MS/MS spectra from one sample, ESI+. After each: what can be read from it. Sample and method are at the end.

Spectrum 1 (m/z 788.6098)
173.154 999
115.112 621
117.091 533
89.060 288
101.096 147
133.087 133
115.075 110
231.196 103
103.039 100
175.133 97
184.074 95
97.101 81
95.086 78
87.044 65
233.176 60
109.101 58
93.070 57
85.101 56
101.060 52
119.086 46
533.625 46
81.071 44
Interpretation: Ion C40H86NO13+, likely [M+NH4]+ of C40H82O13; structure open. Likely class: Organooxygen compounds. Estimated probability 0.84. Retention 11.4 min.
Fragment ions: 81.071: C6H9+ | 85.101: C6H13+ | 87.044: C4H7O2+ | 89.060: C4H9O2+ | 93.070: C7H9+ | 95.086: C7H11+ | 97.101: C7H13+ | 101.060: C5H9O2+ | 101.096: C6H13O+ | 103.039: C4H7O3+ | 109.101: C8H13+ | 115.075: C6H11O2+ | 115.112: C7H15O+ | 117.091: C6H13O2+ | 119.086: C9H11+ | 173.154: C10H21O2+ | 175.133: C9H19O3+ | 231.196: C13H27O3+ | 233.176: C12H25O4+
Possible structures for C40H82O13 [M+NH4]+ (probability): CCCCOCC(C)OCC(C)OCC(C)OCC(C)OCC(C)OCC(C)OCC(C)OCC(C)OCC(C)OCC(C)OCC(C)OCC(C)O 0.49 | CCCCOC(C)COC(C)COC(C)COC(C)COC(C)COC(C)COC(C)COC(C)COC(C)COC(C)COC(C)COC(C)CO 0.15 | not listed 0.36

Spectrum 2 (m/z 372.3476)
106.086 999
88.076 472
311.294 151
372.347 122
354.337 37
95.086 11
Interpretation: Likely N,N-bis(2-hydroxyethyl)octadecanamide, CCCCCCCCCCCCCCCCCC(=O)N(CCO)CCO or a close isomer (C22H45NO3, [M+H]+). Likely class: Fatty Acyls. Estimated probability 0.77. Retention 11.4 min.
Fragment ions: 88.076: C4H10NO+ | 106.086: C4H12NO2+ | 311.294: C20H39O2+ | 372.347: C22H46NO3+ precursor
Possible structures for C22H45NO3 [M+H]+ (probability): N,N-bis(2-hydroxyethyl)octadecanamide, CCCCCCCCCCCCCCCCCC(=O)N(CCO)CCO 0.77 | not listed 0.23

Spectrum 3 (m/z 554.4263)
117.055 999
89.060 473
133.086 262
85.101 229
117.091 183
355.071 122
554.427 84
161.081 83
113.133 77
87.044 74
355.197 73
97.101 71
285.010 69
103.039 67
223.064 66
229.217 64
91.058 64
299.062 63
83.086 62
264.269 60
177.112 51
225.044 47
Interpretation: Likely CCCCCCCCCCCCCOCCOCCOCCOCCOCCOCCOCC(=O)OC or a close isomer (C28H56O9, [M+NH4]+). Likely class: Carboxylic acids and derivatives. Estimated probability 0.70. Retention 11.2 min.
Fragment ions: 83.086: C6H11+ | 85.101: C6H13+ | 87.044: C4H7O2+ | 89.060: C4H9O2+ | 97.101: C7H13+ | 103.039: C4H7O3+ | 113.133: C8H17+ | 117.055: C5H9O3+ | 117.091: C6H13O2+ | 161.081: C7H13O4+ | 177.112: C8H17O4+ | 229.217: C14H29O2+ | 264.269: C18H34N+ | 355.197: C15H31O9+ | 554.427: C28H60NO9+ precursor
Possible structures for C28H56O9 [M+NH4]+ (probability): CCCCCCCCCCCCCOCCOCCOCCOCCOCCOCCOCC(=O)OC 0.70 | not listed 0.30

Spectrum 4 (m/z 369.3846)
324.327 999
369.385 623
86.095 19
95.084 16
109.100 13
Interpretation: Likely Stearamidopropyl dimethylamine, CCCCCCCCCCCCCCCCCC(=O)NCCCN(C)C or a close isomer (C23H48N2O, [M+H]+). Likely class: Fatty Acyls. Estimated probability 0.81. Retention 11.3 min.
Fragment ions: 324.327: C21H42NO+ | 369.385: C23H49N2O+ precursor
Possible structures for C23H48N2O [M+H]+ (probability): Stearamidopropyl dimethylamine, CCCCCCCCCCCCCCCCCC(=O)NCCCN(C)C 0.81 | not listed 0.19

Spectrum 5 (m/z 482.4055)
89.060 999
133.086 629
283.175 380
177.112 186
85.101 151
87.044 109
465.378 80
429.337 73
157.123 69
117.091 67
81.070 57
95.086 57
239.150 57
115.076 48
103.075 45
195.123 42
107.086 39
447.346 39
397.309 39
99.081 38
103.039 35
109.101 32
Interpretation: Ion C25H56NO7+, likely [M+NH4]+ of C25H52O7; structure open. Estimated probability 0.81. Retention 11.3 min.
Fragment ions: 81.070: C6H9+ | 85.101: C6H13+ | 87.044: C4H7O2+ | 95.086: C7H11+ | 103.075: C5H11O2+ | 115.076: C6H11O2+ | 117.091: C6H13O2+ | 157.123: C9H17O2+ | 195.123: C8H19O5+ | 239.150: C10H23O6+ | 283.175: C12H27O7+ | 465.378: C25H53O7+
Possible structures for C25H52O7 [M+NH4]+ (probability): CCCCCCCCCCCCCOCCOCCOCCOCCOCCOCCO 0.13 | CCCCCCCCCCCC(C)OCCOCCOCCOCCOCCOCCO (in silico) 0.07 | not listed 0.80

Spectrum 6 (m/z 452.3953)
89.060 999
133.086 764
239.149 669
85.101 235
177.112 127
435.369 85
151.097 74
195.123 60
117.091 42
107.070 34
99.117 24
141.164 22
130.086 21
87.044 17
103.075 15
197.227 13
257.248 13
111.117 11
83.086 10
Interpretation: [M+NH4]+ of C24H50O6; a weak lead is CCCCCCCCCCCCCCOCCOCCOCCOCCOCCO or something close to it. Likely class: Organooxygen compounds. Estimated probability 0.52. Retention 11.3 min.
Fragment ions: 85.101: C6H13+ | 117.091: C6H13O2+ | 151.097: C6H15O4+ | 195.123: C8H19O5+ | 239.149: C10H23O6+ | 435.369: C24H51O6+
Possible structures for C24H50O6 [M+NH4]+ (probability): CCCCCCCCCCCCCCOCCOCCOCCOCCOCCO 0.43 | not listed 0.57

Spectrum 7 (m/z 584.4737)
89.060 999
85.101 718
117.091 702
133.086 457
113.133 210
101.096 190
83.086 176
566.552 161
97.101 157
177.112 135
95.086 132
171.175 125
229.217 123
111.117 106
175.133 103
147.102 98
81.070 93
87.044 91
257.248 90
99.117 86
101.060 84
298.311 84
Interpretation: [M+NH4]+ of C30H62O9; a weak lead is CCCCCCCCCCCCCCOCCOCCOCCOCCOCCOCCOCCOCCO or something close to it. Likely class: Organooxygen compounds. A better scan would help confirm this. Estimated probability 0.58. Retention 11.2 min.
Fragment ions: 81.070: C6H9+ | 83.086: C6H11+ | 85.101: C6H13+ | 87.044: C4H7O2+ | 89.060: C4H9O2+ | 95.086: C7H11+ | 97.101: C7H13+ | 99.117: C7H15+ | 101.060: C5H9O2+ | 101.096: C6H13O+ | 111.117: C8H15+ | 113.133: C8H17+ | 117.091: C6H13O2+ | 147.102: C7H15O3+ | 171.175: C11H23O+ | 175.133: C9H19O3+ | 177.112: C8H17O4+ | 229.217: C14H29O2+ | 257.248: C16H33O2+ | 298.311: C19H40NO+
Possible structures for C30H62O9 [M+NH4]+ (probability): CCCCCCCCCCCCCCOCCOCCOCCOCCOCCOCCOCCOCCO 0.58 | CCCCCCCCCCOCCOCCOCCOCCOCCOCCOCCOCCOCCCC 0.04 | CCCCCCCCCCCCCOCC(C)OCCOCCOCCOCCOCCOCCOCCO 0.04 | CCCCCCCCCCCCOCC(C)OCC(C)OCCOCCOCCOCCOCCOCCO 0.03 | not listed 0.31

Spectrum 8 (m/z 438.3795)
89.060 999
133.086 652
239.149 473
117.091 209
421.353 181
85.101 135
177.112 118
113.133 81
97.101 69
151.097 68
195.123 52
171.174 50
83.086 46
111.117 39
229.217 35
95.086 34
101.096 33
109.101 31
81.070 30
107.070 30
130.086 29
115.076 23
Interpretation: [M+NH4]+ of C23H48O6; a weak lead is 2-[2-[2-[2-(2-tridecoxyethoxy)ethoxy]ethoxy]ethoxy]ethanol, CCCCCCCCCCCCCOCCOCCOCCOCCOCCO or something close to it. Likely class: Organooxygen compounds. Estimated probability 0.52. Retention 11.1 min.
Fragment ions: 83.086: C6H11+ | 85.101: C6H13+ | 97.101: C7H13+ | 113.133: C8H17+ | 117.091: C6H13O2+ | 151.097: C6H15O4+ | 171.174: C11H23O+ | 195.123: C8H19O5+ | 239.149: C10H23O6+ | 421.353: C23H49O6+
Possible structures for C23H48O6 [M+NH4]+ (probability): 2-[2-[2-[2-(2-tridecoxyethoxy)ethoxy]ethoxy]ethoxy]ethanol, CCCCCCCCCCCCCOCCOCCOCCOCCOCCO 0.44 | not listed 0.56

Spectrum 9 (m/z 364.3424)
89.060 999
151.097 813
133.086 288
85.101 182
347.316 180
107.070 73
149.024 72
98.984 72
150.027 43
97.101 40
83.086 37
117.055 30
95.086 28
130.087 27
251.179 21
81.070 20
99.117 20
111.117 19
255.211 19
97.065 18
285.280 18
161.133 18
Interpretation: [M+NH4]+ of C20H42O4; a weak lead is 2-[2-(2-tetradecoxyethoxy)ethoxy]ethanol, CCCCCCCCCCCCCCOCCOCCOCCO or something close to it. Likely class: Organooxygen compounds. Estimated probability 0.53. Retention 11.4 min.
Fragment ions: 85.101: C6H13+ | 97.101: C7H13+ | 107.070: C4H11O3+ | 151.097: C6H15O4+ | 347.316: C20H43O4+
Possible structures for C20H42O4 [M+NH4]+ (probability): 2-[2-(2-tetradecoxyethoxy)ethoxy]ethanol, CCCCCCCCCCCCCCOCCOCCOCCO 0.45 | not listed 0.55

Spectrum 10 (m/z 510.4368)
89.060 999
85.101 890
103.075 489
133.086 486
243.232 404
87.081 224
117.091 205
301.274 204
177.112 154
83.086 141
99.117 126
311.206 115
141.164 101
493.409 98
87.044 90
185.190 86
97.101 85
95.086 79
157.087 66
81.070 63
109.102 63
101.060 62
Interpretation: [M+NH4]+ of C27H56O7; a weak lead is CCCCCCCCCCCCCCCOCCOCCOCCOCCOCCOCCO or something close to it. Likely class: Organooxygen compounds. Estimated probability 0.51. Retention 11.4 min.
Fragment ions: 81.070: C6H9+ | 83.086: C6H11+ | 85.101: C6H13+ | 87.044: C4H7O2+ | 87.081: C5H11O+ | 95.086: C7H11+ | 97.101: C7H13+ | 99.117: C7H15+ | 101.060: C5H9O2+ | 103.075: C5H11O2+ | 109.102: C8H13+ | 117.091: C6H13O2+ | 141.164: C10H21+ | 157.087: C8H13O3+ | 185.190: C12H25O+ | 243.232: C15H31O2+ | 493.409: C27H57O7+
Possible structures for C27H56O7 [M+NH4]+ (probability): CCCCCCCCCCCCOCC(C)OCC(C)OCC(C)OCCOCCOCCO 0.18 | CCCCCCCCCCCCCCCOCCOCCOCCOCCOCCOCCO 0.05 | not listed 0.77

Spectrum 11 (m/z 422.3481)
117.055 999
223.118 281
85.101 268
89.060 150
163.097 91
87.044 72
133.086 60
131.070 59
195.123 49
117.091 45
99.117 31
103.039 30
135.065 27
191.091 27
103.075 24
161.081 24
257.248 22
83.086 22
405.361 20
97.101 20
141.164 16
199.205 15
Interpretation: [M+NH4]+ of C22H44O6; a weak lead is methyl 2-[2-[2-(2-tridecoxyethoxy)ethoxy]ethoxy]acetate, CCCCCCCCCCCCCOCCOCCOCCOCC(=O)OC or something close to it. Likely class: Carboxylic acids and derivatives. Estimated probability 0.61. Retention 11.4 min.
Fragment ions: 85.101: C6H13+ | 87.044: C4H7O2+ | 117.055: C5H9O3+ | 117.091: C6H13O2+ | 131.070: C6H11O3+ | 163.097: C7H15O4+ | 195.123: C8H19O5+ | 223.118: C9H19O6+
Possible structures for C22H44O6 [M+NH4]+ (probability): methyl 2-[2-[2-(2-tridecoxyethoxy)ethoxy]ethoxy]acetate, CCCCCCCCCCCCCOCCOCCOCCOCC(=O)OC 0.61 | not listed 0.39

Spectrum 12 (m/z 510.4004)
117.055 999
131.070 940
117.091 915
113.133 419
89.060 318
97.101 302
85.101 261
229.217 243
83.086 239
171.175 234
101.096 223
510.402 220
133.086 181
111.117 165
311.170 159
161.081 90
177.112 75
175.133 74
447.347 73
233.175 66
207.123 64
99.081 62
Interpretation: Ion C26H56NO8+, likely [M+NH4]+ of C26H52O8; structure open. Estimated probability 0.79. Retention 11.3 min.
Fragment ions: 83.086: C6H11+ | 85.101: C6H13+ | 89.060: C4H9O2+ | 97.101: C7H13+ | 99.081: C6H11O+ | 101.096: C6H13O+ | 111.117: C8H15+ | 113.133: C8H17+ | 117.055: C5H9O3+ | 117.091: C6H13O2+ | 131.070: C6H11O3+ | 161.081: C7H13O4+ | 171.175: C11H23O+ | 175.133: C9H19O3+ | 177.112: C8H17O4+ | 207.123: C9H19O5+ | 229.217: C14H29O2+ | 233.175: C12H25O4+ | 311.170: C13H27O8+ | 510.402: C26H56NO8+ precursor

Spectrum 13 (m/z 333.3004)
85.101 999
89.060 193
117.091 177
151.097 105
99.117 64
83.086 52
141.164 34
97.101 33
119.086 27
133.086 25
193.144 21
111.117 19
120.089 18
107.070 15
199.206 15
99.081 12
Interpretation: [M+H]+ of C19H40O4; a weak lead is 2-[2-(2-tridecoxyethoxy)ethoxy]ethanol, CCCCCCCCCCCCCOCCOCCOCCO or something close to it. Likely class: Organooxygen compounds. Estimated probability 0.51. Retention 11.1 min.
Fragment ions: 83.086: C6H11+ | 85.101: C6H13+ | 99.117: C7H15+ | 117.091: C6H13O2+ | 151.097: C6H15O4+
Possible structures for C19H40O4 [M+H]+ (probability): 1-[1-(1-decoxypropan-2-yloxy)propan-2-yloxy]propan-2-ol, CCCCCCCCCCOCC(C)OCC(C)OCC(C)O 0.26 | 2-[2-(2-tridecoxyethoxy)ethoxy]ethanol, CCCCCCCCCCCCCOCCOCCOCCO 0.11 | CC(CO)OCC(C)OCC(C)OC(C)(C)C(C)CC(C)(C)C 0.03 | not listed 0.60

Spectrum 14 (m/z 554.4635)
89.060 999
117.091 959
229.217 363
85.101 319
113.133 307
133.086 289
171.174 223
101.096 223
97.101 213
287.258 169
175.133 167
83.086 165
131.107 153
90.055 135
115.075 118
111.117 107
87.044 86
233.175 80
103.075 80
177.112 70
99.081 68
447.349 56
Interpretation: [M+NH4]+ of C29H60O8; a weak lead is CCCCCCCCCCCCCCCOCCOCCOCCOCCOCCOCCOCCO or something close to it. Likely class: Organooxygen compounds. Estimated probability 0.51. Retention 11.3 min.
Fragment ions: 83.086: C6H11+ | 85.101: C6H13+ | 87.044: C4H7O2+ | 97.101: C7H13+ | 99.081: C6H11O+ | 101.096: C6H13O+ | 103.075: C5H11O2+ | 111.117: C8H15+ | 113.133: C8H17+ | 115.075: C6H11O2+ | 117.091: C6H13O2+ | 131.107: C7H15O2+ | 171.174: C11H23O+ | 175.133: C9H19O3+ | 229.217: C14H29O2+ | 233.175: C12H25O4+ | 287.258: C17H35O3+

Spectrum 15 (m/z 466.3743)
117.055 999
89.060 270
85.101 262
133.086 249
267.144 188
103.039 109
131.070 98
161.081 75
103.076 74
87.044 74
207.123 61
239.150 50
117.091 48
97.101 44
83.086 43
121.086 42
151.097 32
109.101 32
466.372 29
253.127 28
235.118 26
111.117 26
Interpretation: [M+NH4]+ of C24H48O7; a weak lead is CCCCCCCCCCCCCOCCOCCOCCOCCOCC(=O)OC or something close to it. Likely class: Carboxylic acids and derivatives. Estimated probability 0.61. Retention 11.2 min.
Fragment ions: 83.086: C6H11+ | 85.101: C6H13+ | 87.044: C4H7O2+ | 97.101: C7H13+ | 103.039: C4H7O3+ | 103.076: C5H11O2+ | 117.055: C5H9O3+ | 117.091: C6H13O2+ | 121.086: C5H13O3+ | 131.070: C6H11O3+ | 161.081: C7H13O4+ | 207.123: C9H19O5+ | 239.150: C10H23O6+ | 267.144: C11H23O7+ | 466.372: C24H52NO7+ precursor
Possible structures for C24H48O7 [M+NH4]+ (probability): CCCCCCCCCCCCCOCCOCCOCCOCCOCC(=O)OC 0.61 | not listed 0.39

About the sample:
Source given for the study: environmental samples
Mass spectrometer: Q Exactive
Material: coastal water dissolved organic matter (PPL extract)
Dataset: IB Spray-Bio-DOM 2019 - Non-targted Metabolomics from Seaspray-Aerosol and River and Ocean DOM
